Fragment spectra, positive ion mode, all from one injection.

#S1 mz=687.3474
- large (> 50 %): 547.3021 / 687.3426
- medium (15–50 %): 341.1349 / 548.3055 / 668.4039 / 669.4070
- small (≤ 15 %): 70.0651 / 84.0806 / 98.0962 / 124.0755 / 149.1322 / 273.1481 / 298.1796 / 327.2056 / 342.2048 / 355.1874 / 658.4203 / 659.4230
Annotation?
Fragments with one fitting formula: 124.0755 C7H10NO+, 98.0962 C6H12N+, 84.0806 C5H10N+, 70.0651 C4H8N+. No formula scored well. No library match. Retention 6.3 min.

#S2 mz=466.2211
- large (> 50 %): 329.1738 [C20H25O4+]
- small (≤ 15 %): 81.0708 / 125.0595 [C7H9O2+] / 133.1011 / 135.1164 [C10H15+] / 147.1164 [C11H15+] / 149.1321 [C11H17+] / 153.0543 [C8H9O3+] / 155.0100 / 179.0698 [C10H11O3+] / 181.0490 [C9H9O4+] / 207.0649 [C11H11O4+] / 227.1420 / 301.1791 [C19H25O3+] / 313.2728 / 330.1772 / 425.2647 / 433.1609
What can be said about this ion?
Best ion formula, uncertain: C27H32NO6+. Retention 6.5 min.

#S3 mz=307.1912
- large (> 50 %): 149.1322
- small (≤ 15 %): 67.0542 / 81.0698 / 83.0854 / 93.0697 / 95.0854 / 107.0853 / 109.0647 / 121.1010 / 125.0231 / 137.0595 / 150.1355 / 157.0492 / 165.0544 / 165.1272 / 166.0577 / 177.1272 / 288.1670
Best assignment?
Fragments with one fitting formula: 157.0492 C7H9O4+, 149.1322 C11H17+, 125.0231 C6H5O3+, 107.0853 C8H11+, 93.0697 C7H9+, 81.0698 C6H9+. Ranked ion formulas (unconfirmed): C19H23N4+, score 0.10. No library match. Retention 6.5 min.

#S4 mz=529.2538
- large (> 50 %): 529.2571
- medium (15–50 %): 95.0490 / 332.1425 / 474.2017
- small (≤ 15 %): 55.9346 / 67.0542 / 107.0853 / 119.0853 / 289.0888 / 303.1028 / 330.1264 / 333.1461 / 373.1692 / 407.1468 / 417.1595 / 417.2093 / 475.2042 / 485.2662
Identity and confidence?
Fragments with one fitting formula: 119.0853 C9H11+, 107.0853 C8H11+, 95.0490 C6H7O+, 67.0542 C5H7+. No formula scored well. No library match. Retention 6.5 min.

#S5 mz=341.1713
- large (> 50 %): 341.1714 [precursor]
- small (≤ 15 %): 55.0544 [C4H7+] / 57.0701 [C4H9+] / 60.0445 / 62.0602 / 67.0542 [C5H7+] / 69.0699 [C5H9+] / 71.0855 [C5H11+] / 81.0697 [C6H9+] / 83.0854 [C6H11+] / 95.0854 [C7H11+] / 97.1011 [C7H13+] / 107.0852 [C8H11+] / 109.1011 [C8H13+] / 219.0285 / 278.0499 / 286.0826 / 298.2734
Best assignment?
Best ion formula, uncertain: C19H26NaO4+. Retention 6.6 min.

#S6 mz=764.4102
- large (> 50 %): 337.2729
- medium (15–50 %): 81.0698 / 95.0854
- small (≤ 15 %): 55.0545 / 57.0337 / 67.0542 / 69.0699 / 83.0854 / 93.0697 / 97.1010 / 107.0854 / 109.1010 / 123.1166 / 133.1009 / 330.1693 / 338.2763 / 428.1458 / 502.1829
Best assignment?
Fragments with one fitting formula: 109.1010 C8H13+, 97.1010 C7H13+, 95.0854 C7H11+, 93.0697 C7H9+, 83.0854 C6H11+, 81.0698 C6H9+, 69.0699 C5H9+, 67.0542 C5H7+, 55.0545 C4H7+. No formula scored well. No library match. Retention 6.7 min.

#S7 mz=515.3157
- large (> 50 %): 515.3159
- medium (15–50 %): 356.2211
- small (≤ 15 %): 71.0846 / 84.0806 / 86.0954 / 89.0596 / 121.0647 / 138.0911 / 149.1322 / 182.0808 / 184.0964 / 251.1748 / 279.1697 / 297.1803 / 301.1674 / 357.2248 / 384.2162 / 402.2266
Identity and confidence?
Fragments with one fitting formula: 138.0911 C8H12NO+, 89.0596 C4H9O2+, 84.0806 C5H10N+. No formula scored well. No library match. Retention 6.9 min.

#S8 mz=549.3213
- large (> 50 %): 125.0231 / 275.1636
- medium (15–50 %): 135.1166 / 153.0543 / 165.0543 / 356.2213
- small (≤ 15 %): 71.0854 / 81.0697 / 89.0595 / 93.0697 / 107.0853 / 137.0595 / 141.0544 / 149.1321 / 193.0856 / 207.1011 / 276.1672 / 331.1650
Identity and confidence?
The ion at 275.1636 would be the monomer if this is a proton-bound dimer. Fragments with one fitting formula: 153.0543 C8H9O3+, 149.1321 C11H17+, 141.0544 C7H9O3+, 137.0595 C8H9O2+, 135.1166 C10H15+, 125.0231 C6H5O3+, 107.0853 C8H11+, 93.0697 C7H9+, 89.0595 C4H9O2+, 81.0697 C6H9+, 71.0854 C5H11+. No formula scored well. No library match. Retention 6.9 min.

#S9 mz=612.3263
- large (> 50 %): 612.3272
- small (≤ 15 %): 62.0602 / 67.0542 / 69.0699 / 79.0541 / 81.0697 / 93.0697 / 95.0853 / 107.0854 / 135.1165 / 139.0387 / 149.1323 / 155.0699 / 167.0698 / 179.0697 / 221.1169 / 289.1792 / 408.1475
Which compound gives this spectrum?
Fragments with one fitting formula: 155.0699 C8H11O3+, 149.1323 C11H17+, 139.0387 C7H7O3+, 135.1165 C10H15+, 107.0854 C8H11+, 95.0853 C7H11+, 93.0697 C7H9+, 81.0697 C6H9+, 79.0541 C6H7+, 69.0699 C5H9+, 67.0542 C5H7+, 62.0602 C2H8NO+. Ranked ion formulas (unconfirmed): C33H46N3O8+, score 0.38. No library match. Retention 7.2 min.

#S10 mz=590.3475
- large (> 50 %): 287.1636 [C18H23O3+] / 316.1899 [C19H26NO3+]
- medium (15–50 %): 165.0543 [C9H9O3+] / 590.3447 [precursor]
- small (≤ 15 %): 81.0685 / 89.0582 / 133.0857 / 133.1008 / 135.1166 / 139.0387 [C7H7O3+] / 205.0856 [C12H13O3+] / 209.1324 / 231.1011 [C14H15O3+] / 232.1088 / 255.1369 / 261.1353 / 288.1668 / 317.1935
Identity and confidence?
Best ion formula, uncertain: C36H48NO6+. This ion alone may not settle the call. Retention 7.3 min.

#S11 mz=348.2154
- large (> 50 %): 303.1584 [C18H23O4+ (loss of C2H7N)]
- medium (15–50 %): 109.1010 [C8H13+]
- small (≤ 15 %): 81.0697 [C6H9+] / 95.0491 [C6H7O+] / 95.0854 [C7H11+] / 107.0854 [C8H11+] / 123.0438 [C7H7O2+] / 133.1010 / 141.0544 [C7H9O3+] / 147.1167 [C11H15+] / 163.1115 [C11H15O+] / 181.0491 [C9H9O4+] / 182.0442 [C8H8NO4+] / 189.1636 [C14H21+] / 248.1038 / 304.1614 / 329.2104 / 330.1692
What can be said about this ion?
Best ion formula, uncertain: C20H30NO4+. Retention 7.3 min.

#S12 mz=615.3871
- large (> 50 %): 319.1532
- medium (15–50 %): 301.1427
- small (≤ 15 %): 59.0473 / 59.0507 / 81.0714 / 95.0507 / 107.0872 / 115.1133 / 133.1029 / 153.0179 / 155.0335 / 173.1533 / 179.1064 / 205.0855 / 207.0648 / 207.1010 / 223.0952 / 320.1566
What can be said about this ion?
Fragments with one fitting formula: 173.1533 C10H21O2+, 155.0335 C7H7O4+. No formula scored well. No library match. Retention 7.3 min.

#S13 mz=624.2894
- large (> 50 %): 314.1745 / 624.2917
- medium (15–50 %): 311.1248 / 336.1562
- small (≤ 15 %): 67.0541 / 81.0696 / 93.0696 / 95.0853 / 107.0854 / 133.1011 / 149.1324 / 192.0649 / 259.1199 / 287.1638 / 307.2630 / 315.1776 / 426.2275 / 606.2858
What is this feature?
Fragments with one fitting formula: 149.1324 C11H17+, 81.0696 C6H9+. No formula scored well. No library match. Retention 7.4 min.

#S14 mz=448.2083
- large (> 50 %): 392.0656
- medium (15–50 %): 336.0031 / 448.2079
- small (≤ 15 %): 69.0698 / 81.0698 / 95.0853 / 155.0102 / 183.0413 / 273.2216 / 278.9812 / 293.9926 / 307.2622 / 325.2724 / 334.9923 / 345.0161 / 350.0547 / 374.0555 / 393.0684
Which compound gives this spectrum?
Best ion formula, uncertain: C25H31NNaO5+. This ion alone may not settle the call. Some main peaks are unassigned, so the spectrum may be mixed. Retention 7.5 min.

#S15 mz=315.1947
- large (> 50 %): 179.0699 [C10H11O3+]
- medium (15–50 %): 69.0698 [C5H9+] / 123.0802 [C8H11O+] / 139.0387 [C7H7O3+] / 151.0751 [C9H11O2+] / 315.1920 [precursor]
- small (≤ 15 %): 81.0697 [C6H9+] / 83.0490 [C5H7O+] / 91.0541 [C7H7+] / 93.0698 [C7H9+] / 95.0854 [C7H11+] / 119.0489 [C8H7O+] / 119.0852 [C9H11+] / 135.1166 [C10H15+] / 155.0702 [C8H11O3+] / 161.1323 [C12H17+] / 167.0699 [C9H11O3+] / 180.0760
Best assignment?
Likely formula C20H26O3 ([M+H]+, ion C20H27O3+). Retention 7.5 min.

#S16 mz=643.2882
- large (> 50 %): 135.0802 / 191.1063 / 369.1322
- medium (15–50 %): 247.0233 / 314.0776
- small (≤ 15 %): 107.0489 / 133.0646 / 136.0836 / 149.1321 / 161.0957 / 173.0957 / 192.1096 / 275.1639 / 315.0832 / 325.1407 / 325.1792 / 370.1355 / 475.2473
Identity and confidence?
Fragments with one fitting formula: 135.0802 C9H11O+, 107.0489 C7H7O+. Ranked ion formulas (unconfirmed): C30H47N2O11S+, score 0.25. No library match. Retention 7.6 min.

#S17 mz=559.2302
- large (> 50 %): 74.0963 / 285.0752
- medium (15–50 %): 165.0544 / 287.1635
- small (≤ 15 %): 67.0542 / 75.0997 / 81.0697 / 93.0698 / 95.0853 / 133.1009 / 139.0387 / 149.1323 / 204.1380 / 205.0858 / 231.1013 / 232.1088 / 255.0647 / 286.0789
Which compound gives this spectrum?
Fragments with one fitting formula: 139.0387 C7H7O3+, 81.0697 C6H9+, 74.0963 C4H12N+. No formula scored well. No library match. Retention 7.7 min.

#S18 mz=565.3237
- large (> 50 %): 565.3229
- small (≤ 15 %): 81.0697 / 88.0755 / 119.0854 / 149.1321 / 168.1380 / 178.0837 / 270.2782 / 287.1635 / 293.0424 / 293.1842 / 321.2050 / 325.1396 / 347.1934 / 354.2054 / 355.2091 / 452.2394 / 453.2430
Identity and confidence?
Fragments with one fitting formula: 168.1380 C10H18NO+, 149.1321 C11H17+, 119.0854 C9H11+, 88.0755 C4H10NO+, 81.0697 C6H9+. No formula scored well. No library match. Retention 7.7 min.

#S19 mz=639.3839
- large (> 50 %): 639.3864 [precursor]
- medium (15–50 %): 341.1349 [C18H22NaO5+] / 351.1922 [C21H28NaO3+]
- small (≤ 15 %): 81.0334 [C5H5O+] / 109.1011 [C8H13+] / 163.0362 [C7H8NaO3+] / 281.1507 [C17H22NaO2+] / 301.1433 / 311.1249 [C17H20NaO4+] / 313.1402 [C17H22NaO4+] / 342.1381 / 352.1952 / 353.2075 [C21H30NaO3+] / 421.1970 [C24H30NaO5+] / 471.2856 / 499.3186 [C34H43O3+] / 500.3214 / 611.3323
Best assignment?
Best ion formula, uncertain: C36H56NaO8+. A better scan would help confirm this. Retention 7.7 min.

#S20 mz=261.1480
- large (> 50 %): 261.1480 [precursor]
- small (≤ 15 %): 81.0697 [C6H9+] / 93.0697 [C7H9+] / 95.0489 [C6H7O+] / 95.0853 [C7H11+] / 107.0853 [C8H11+] / 111.0074 [C5H3O3+] / 123.0436 [C7H7O2+] / 124.0391 / 135.1165 [C10H15+] / 149.0594 [C9H9O2+] / 149.1321 [C11H17+] / 165.0906 [C10H13O2+ (loss of C6H8O)] / 177.0905 [C11H13O2+ (loss of C5H8O)] / 205.0856 [C12H13O3+ (loss of C4H8)] / 217.0856 [C13H13O3+ (loss of C3H8)] / 243.1374 [C16H19O2+ (loss of H2O)] / 243.2101
Identity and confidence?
Likely formula C16H20O3 ([M+H]+, ion C16H21O3+). Retention 7.8 min.
Possible structures for C16H20O3 [M+H]+ (probability): 0.09 CC1C=CC2CCCCC2C1c1cc(O)cc(=O)o1; 0.05 CC=CC=CCCCCC=Cc1cc(O)cc(=O)o1 (in silico); 0.86 other

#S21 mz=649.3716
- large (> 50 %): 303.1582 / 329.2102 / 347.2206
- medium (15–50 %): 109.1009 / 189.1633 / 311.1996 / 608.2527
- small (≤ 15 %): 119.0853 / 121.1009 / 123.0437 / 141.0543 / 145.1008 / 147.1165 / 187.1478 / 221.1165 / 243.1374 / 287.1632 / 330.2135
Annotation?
Ranked ion formulas (unconfirmed): C39H53O8+, score 0.73. If right, neutral C39H52O8, [M+H]+. Assuming C39H53O8+: assigned ions: 347.2206 C21H31O4+, 329.2102 C21H29O3+, 311.1996 C21H27O2+, 303.1582 C18H23O4+, 287.1632 C18H23O3+, 243.1374 C16H19O2+, 221.1165 C13H17O3+, 189.1633 C14H21+, 187.1478 C14H19+, 147.1165 C11H15+, 145.1008 C11H13+, 141.0543 C7H9O3+, 123.0437 C7H7O2+, 121.1009 C9H13+, 119.0853 C9H11+, 109.1009 C8H13+. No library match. Retention 7.8 min.

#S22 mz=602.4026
- large (> 50 %): 584.3931 [C35H54NO6+ (loss of H2O)]
- medium (15–50 %): 81.0697 [C6H9+] / 250.2524 [C17H32N+] / 346.1640 [C19H24NO5+] / 585.3966
- small (≤ 15 %): 67.0542 [C5H7+] / 69.0698 [C5H9+] / 74.0235 [C2H4NO2+] / 83.0853 [C6H11+] / 93.0697 [C7H9+] / 95.0854 [C7H11+] / 109.1010 [C8H13+] / 135.1166 [C10H15+] / 147.1165 [C11H15+] / 149.1322 [C11H17+] / 273.1482 [C17H21O3+] / 296.2575 [C18H34NO2+] / 602.4006 [precursor]
Which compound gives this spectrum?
Best ion formula, uncertain: C35H56NO7+. Retention 7.9 min.

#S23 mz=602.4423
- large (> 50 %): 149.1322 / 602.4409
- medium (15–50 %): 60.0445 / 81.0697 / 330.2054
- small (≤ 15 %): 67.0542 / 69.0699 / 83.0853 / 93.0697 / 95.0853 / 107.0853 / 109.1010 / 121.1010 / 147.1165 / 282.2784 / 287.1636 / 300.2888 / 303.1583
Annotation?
Fragments with one fitting formula: 149.1322 C11H17+, 121.1010 C9H13+, 107.0853 C8H11+, 95.0853 C7H11+, 93.0697 C7H9+, 83.0853 C6H11+, 81.0697 C6H9+, 69.0699 C5H9+, 67.0542 C5H7+, 60.0445 C2H6NO+. No formula scored well. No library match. Retention 8.1 min.

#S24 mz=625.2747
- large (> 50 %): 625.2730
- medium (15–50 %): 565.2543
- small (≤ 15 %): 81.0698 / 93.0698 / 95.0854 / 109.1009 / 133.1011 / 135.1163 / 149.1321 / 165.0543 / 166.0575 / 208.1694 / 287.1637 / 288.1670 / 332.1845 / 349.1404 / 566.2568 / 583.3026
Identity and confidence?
Precursor loses C2H4O2 to 565.2543. Fragments with one fitting formula: 149.1321 C11H17+, 135.1163 C10H15+, 109.1009 C8H13+, 95.0854 C7H11+, 93.0698 C7H9+, 81.0698 C6H9+. No formula scored well. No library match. Retention 8.2 min.

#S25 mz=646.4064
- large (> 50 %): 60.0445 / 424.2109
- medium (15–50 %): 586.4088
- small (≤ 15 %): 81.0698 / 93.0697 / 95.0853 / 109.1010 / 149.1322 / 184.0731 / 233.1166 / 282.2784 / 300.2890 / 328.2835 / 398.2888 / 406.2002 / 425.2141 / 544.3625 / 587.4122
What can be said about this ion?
Fragments with one fitting formula: 149.1322 C11H17+, 109.1010 C8H13+, 95.0853 C7H11+, 81.0698 C6H9+, 60.0445 C2H6NO+. Ranked ion formulas (unconfirmed): C40H56NO6+, score 0.29. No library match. Retention 8.2 min.

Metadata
Organism or sample type: Alternaria
MS platform: Q Exactive
Study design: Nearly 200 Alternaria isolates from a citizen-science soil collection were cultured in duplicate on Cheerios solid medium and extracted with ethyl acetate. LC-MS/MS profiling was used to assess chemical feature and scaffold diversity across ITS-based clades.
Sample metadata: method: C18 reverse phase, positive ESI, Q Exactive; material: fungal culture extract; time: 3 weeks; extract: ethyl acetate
Data set: Chemical and Genetic Fungal Diversity
Tags: LCMS, ALTERNARIA
